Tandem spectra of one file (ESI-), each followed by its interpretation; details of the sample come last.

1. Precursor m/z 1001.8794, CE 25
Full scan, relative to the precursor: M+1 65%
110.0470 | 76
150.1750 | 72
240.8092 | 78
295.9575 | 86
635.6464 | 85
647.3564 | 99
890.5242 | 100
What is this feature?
Ion formula probably C63H117O8-. Some main peaks are unassigned, so the spectrum may be mixed. Eluted at 18.4 min.

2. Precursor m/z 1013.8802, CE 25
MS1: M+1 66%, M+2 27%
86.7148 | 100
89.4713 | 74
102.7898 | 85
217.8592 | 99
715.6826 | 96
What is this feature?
Ion formula probably C64H117O8-. This scan alone may not settle the call. Some main peaks are unassigned, so the spectrum may be mixed. Eluted at 18.4 min.

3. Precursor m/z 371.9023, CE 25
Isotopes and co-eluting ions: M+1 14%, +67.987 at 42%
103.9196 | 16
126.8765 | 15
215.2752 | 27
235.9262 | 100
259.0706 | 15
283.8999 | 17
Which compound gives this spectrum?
Reads as inorganic or metal-containing ion. (p = 0.80). Eluted at 18.4 min.

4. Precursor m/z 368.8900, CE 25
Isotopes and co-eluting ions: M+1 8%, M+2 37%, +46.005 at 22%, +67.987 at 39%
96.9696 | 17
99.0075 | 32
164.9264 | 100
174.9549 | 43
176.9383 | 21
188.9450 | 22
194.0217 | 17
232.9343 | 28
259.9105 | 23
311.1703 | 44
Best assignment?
Reads as inorganic or metal-containing ion. (p = 0.80). Eluted at 18.4 min.

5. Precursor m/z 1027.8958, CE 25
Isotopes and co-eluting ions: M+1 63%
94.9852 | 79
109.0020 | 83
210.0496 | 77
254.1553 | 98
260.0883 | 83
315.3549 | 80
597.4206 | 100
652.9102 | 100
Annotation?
Ion formula probably C65H119O8-. This scan alone may not settle the call. Some main peaks are unassigned, so the spectrum may be mixed. Eluted at 18.4 min.

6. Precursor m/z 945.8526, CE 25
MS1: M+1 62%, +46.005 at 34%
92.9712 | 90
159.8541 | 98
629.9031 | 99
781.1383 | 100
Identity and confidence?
Ion formula probably C60H113O7-. Some main peaks are unassigned, so the spectrum may be mixed. Eluted at 18.4 min.

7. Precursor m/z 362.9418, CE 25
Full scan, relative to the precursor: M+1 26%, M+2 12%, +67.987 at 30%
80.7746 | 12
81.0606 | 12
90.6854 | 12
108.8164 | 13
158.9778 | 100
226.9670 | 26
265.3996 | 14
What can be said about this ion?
Reads as inorganic or metal-containing ion. This scan alone may not settle the call. (p = 0.78). Eluted at 18.3 min.

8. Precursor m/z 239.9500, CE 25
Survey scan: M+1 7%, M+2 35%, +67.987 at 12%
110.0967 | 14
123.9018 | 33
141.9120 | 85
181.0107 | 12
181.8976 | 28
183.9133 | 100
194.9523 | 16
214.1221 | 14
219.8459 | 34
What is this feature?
Reads as inorganic or metal-containing ion. (p = 0.80). Eluted at 18.3 min.

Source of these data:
Species: Homo sapiens
Mass spectrometer: ABI Sciex 6600 TripleTOF
Sample metadata: material: Cultured cells; genotype: circLARP2 knockout; strain: PLC/PRF/5 (PLC) hepatocellular carcinoma cell line; chromatography: HILIC; ACQUITY UPLC BEH Amide (100 x 2.1mm,1.7um)
Dataset: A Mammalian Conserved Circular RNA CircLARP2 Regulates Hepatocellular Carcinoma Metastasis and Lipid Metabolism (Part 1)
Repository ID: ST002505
